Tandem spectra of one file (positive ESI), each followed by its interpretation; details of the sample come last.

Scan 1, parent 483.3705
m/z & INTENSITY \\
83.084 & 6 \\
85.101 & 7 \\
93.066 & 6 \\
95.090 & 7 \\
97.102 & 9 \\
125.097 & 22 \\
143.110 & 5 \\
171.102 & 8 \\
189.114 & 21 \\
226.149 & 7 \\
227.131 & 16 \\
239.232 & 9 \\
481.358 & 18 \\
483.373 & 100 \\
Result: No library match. Formula: undetermined. Low-mass fragments fit 171.102 C9H15O3+, 125.097 C8H13O+, 97.102 C7H13+, 85.101 C6H13+. RT = 7.4 min

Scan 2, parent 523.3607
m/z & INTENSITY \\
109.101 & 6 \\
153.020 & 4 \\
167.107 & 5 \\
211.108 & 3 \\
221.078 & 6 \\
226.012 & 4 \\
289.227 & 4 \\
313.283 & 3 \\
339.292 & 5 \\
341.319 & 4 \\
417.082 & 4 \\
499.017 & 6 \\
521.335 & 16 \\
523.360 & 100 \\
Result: Tentative composition C28H52NaO7+. Another ion of the same compound would help confirm this. RT = 7.4 min

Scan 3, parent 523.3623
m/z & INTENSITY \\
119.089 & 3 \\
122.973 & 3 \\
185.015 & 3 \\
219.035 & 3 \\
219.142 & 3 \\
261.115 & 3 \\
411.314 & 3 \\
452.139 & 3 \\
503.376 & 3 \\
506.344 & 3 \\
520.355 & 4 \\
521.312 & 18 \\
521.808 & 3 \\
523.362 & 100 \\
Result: Tentative composition C28H52NaO7+. Another ion of the same compound would help confirm this. RT = 7.5 min

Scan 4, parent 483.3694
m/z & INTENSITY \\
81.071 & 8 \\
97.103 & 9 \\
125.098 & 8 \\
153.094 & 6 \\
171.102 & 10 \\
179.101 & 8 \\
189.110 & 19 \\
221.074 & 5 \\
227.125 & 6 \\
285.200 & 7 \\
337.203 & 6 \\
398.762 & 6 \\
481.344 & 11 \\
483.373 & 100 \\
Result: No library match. Formula: undetermined. Low-mass fragments fit 171.102 C9H15O3+, 81.071 C6H9+. RT = 7.5 min

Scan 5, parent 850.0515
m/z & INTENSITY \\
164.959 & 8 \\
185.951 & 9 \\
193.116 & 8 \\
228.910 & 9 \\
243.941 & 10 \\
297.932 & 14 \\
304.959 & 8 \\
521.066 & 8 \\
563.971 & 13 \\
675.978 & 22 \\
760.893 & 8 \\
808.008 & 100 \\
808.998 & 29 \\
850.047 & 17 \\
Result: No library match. Formula: undetermined. RT = 7.5 min

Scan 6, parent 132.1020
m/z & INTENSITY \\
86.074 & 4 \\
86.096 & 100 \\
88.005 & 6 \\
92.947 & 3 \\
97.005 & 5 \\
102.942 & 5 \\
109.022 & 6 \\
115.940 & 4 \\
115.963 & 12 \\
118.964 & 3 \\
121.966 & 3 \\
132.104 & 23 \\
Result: [M+H]+ of C6H13NO2; a weak lead is Leucine, CC(C)CC(N)C(=O)O or something close to it. Class: Carboxylic acids and derivatives. (p = 0.51). RT = 7.5 min.
Peaks: 86.096 C5H12N+
Candidates for C6H13NO2 [M+H]+, with the chance of each: Leucine, CC(C)CC(N)C(=O)O, p=0.51 | Isoleucine, CCC(C)C(N)C(=O)O, p=0.07 | none of these, p=0.42

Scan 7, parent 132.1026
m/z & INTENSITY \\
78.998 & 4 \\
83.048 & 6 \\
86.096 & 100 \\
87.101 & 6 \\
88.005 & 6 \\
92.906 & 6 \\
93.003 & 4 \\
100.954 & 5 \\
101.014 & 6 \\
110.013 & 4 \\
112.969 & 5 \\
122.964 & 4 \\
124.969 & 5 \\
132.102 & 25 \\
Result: Likely formula C6H13NO2 ([M+H]+, ion C6H14NO2+). Class: Carboxylic acids and derivatives. (p = 0.89). RT = 7.5 min.
Peaks: 132.102 C6H14NO2+ precursor | 86.096 C5H12N+ | 83.048 C5H7O+
Candidates for C6H13NO2 [M+H]+, with the chance of each: Leucine, CC(C)CC(N)C(=O)O, p=0.13 | Isoleucine, CCC(C)C(N)C(=O)O, p=0.04 | none of these, p=0.83

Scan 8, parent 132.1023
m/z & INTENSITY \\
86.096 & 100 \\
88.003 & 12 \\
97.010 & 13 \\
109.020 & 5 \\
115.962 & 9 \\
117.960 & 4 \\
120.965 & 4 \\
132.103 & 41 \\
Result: [M+H]+ of C6H13NO2; a weak lead is Leucine, CC(C)CC(N)C(=O)O or something close to it. Class: Carboxylic acids and derivatives. (p = 0.52). RT = 7.5 min.
Peaks: 132.103 C6H14NO2+ precursor | 86.096 C5H12N+
Candidates for C6H13NO2 [M+H]+, with the chance of each: Leucine, CC(C)CC(N)C(=O)O, p=0.52 | Isoleucine, CCC(C)C(N)C(=O)O, p=0.07 | none of these, p=0.41

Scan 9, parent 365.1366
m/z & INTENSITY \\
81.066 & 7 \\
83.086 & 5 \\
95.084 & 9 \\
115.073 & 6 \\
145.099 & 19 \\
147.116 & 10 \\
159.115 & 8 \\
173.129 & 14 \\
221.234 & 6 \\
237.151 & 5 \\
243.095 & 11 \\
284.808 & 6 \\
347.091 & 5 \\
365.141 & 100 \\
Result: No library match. Formula: undetermined. Low-mass fragments fit 173.129 C8H17N2O2+, 83.086 C6H11+. RT = 7.6 min

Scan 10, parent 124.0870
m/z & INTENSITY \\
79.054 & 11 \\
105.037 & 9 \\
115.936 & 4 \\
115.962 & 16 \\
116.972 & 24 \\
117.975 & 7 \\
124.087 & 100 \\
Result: Reads as inorganic or metal-containing ion. (p = 0.80). RT = 7.6 min

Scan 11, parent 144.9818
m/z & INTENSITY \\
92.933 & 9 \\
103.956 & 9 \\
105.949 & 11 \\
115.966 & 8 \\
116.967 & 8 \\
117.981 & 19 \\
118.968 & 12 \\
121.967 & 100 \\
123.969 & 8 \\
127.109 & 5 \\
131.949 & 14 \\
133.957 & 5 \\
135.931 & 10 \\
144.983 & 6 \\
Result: Reads as inorganic or metal-containing ion. (p = 0.80). RT = 7.6 min

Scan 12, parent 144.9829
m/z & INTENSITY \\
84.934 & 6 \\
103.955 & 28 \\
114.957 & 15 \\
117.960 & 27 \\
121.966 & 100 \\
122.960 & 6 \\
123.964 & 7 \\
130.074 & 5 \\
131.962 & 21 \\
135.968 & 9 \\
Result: Reads as inorganic or metal-containing ion. (p = 0.80). RT = 7.7 min

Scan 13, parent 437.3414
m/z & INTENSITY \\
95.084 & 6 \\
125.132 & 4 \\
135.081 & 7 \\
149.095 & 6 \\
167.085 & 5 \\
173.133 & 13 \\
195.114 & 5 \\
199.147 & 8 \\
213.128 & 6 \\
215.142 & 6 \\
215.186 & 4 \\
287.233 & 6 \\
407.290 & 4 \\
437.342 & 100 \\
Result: Tentative composition C30H45O2+. A better scan would help confirm this. RT = 7.7 min

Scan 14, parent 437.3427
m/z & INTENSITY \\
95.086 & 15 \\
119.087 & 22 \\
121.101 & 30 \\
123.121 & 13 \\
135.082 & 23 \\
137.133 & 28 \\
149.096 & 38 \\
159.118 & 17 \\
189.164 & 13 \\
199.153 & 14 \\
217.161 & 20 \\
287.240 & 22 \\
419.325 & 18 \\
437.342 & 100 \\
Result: Composition C30H45O2+; not identified further. RT = 7.8 min

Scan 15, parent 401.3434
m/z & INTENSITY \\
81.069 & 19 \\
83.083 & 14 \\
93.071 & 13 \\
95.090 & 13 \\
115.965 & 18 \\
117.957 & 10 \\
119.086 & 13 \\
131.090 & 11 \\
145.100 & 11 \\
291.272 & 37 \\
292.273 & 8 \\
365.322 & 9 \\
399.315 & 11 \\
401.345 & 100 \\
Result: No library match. Formula: undetermined. Neutral losses: 2 H2O to 365.322. Low-mass fragments fit 119.086 C9H11+, 81.069 C6H9+. RT = 7.8 min

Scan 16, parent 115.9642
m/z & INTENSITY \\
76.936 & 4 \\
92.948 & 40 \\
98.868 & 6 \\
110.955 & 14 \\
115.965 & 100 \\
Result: Reads as inorganic or metal-containing ion. (p = 0.65). RT = 7.8 min

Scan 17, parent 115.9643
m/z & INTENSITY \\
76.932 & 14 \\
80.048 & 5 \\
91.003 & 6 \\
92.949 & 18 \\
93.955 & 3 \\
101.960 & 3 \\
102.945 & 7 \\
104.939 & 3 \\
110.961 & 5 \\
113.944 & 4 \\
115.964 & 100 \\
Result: Reads as inorganic or metal-containing ion. (p = 0.80). RT = 7.8 min

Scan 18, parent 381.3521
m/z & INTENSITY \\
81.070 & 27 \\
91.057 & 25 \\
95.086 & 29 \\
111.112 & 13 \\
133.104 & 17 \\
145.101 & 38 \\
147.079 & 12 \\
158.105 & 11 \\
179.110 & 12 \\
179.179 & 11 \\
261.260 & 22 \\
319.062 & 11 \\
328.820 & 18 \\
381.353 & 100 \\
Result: Tentative composition C28H45+. A better scan would help confirm this. RT = 7.8 min

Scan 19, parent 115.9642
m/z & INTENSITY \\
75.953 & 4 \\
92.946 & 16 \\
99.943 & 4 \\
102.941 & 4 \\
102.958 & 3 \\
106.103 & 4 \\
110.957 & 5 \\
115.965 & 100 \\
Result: Reads as inorganic or metal-containing ion. (p = 0.65). RT = 7.9 min

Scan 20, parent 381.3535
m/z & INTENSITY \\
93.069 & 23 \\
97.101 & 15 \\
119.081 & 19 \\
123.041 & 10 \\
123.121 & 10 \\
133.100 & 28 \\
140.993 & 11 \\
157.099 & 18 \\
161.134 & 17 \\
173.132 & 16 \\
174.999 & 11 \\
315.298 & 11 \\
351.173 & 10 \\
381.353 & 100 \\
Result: Tentative composition C28H45+. A better scan would help confirm this. RT = 7.9 min

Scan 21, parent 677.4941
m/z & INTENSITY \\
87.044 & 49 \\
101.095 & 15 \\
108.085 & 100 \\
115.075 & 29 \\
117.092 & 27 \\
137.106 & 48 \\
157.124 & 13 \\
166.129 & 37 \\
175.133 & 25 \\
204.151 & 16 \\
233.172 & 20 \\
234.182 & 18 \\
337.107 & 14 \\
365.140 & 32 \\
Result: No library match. Formula: undetermined. Low-mass fragments fit 87.044 C4H7O2+. RT = 7.9 min

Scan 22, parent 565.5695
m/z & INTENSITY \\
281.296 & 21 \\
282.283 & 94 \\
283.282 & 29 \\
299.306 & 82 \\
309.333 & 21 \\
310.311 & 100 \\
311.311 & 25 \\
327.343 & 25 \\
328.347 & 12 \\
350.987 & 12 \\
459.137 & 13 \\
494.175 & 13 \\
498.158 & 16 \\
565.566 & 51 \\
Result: Tentative composition C36H73N2O2+. RT = 7.9 min

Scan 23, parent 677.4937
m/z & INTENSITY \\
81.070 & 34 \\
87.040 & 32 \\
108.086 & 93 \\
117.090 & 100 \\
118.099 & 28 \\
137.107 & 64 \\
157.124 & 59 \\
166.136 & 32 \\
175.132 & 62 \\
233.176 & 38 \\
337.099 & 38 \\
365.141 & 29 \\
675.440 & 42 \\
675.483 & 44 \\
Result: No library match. Formula: undetermined. Low-mass fragments fit 137.107 C8H13N2+, 81.070 C6H9+. RT = 7.9 min

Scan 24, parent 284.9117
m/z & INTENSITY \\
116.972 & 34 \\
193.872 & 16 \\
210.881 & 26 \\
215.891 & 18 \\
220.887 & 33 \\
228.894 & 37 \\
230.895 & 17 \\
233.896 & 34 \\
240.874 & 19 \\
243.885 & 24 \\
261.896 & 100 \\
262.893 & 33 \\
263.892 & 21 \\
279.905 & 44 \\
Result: Reads as inorganic or metal-containing ion. (p = 0.65). RT = 7.9 min

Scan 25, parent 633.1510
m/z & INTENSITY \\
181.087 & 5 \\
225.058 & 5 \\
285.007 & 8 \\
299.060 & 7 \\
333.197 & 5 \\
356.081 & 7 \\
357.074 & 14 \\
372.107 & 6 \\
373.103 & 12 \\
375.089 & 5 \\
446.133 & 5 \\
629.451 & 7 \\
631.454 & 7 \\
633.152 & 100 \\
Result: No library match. Formula: undetermined. RT = 7.9 min

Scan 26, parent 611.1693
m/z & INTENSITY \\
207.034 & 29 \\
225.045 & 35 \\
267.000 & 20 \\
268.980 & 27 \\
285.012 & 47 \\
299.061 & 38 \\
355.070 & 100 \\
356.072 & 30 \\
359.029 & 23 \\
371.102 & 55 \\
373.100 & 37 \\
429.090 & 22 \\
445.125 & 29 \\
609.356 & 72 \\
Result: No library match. Formula: undetermined. RT = 7.9 min

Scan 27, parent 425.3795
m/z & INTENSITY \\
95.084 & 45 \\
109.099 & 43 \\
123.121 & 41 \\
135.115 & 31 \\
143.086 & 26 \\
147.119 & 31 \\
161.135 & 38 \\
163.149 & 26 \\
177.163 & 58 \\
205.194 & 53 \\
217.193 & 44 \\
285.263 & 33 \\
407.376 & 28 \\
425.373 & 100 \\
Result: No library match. Formula: undetermined. Low-mass fragments fit 163.149 C12H19+, 143.086 C11H11+. RT = 7.9 min

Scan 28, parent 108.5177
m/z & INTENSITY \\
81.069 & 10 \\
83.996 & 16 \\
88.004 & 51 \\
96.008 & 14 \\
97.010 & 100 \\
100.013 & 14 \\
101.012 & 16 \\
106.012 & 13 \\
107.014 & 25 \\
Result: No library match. Formula: undetermined. RT = 8.0 min

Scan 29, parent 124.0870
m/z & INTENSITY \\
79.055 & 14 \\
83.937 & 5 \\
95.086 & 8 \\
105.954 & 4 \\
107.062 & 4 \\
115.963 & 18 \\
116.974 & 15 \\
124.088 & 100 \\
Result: Composition C6H10N3+; not identified further. A better scan would help confirm this. RT = 8.0 min

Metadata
Organism: Homo sapiens
Mass spectrometer: maXis
Preparation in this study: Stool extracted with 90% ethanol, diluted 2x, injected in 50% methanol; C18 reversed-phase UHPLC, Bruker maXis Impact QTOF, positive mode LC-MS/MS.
Material: stool
Extract: 90% ethanol
Clinical group: rotavirus vaccine responder
Treatment: antibiotic use: <6 months
Cesarean delivery: No
Project: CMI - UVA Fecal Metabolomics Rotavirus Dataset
Tags: CMI, GNPS, Fecal, Metabolomics
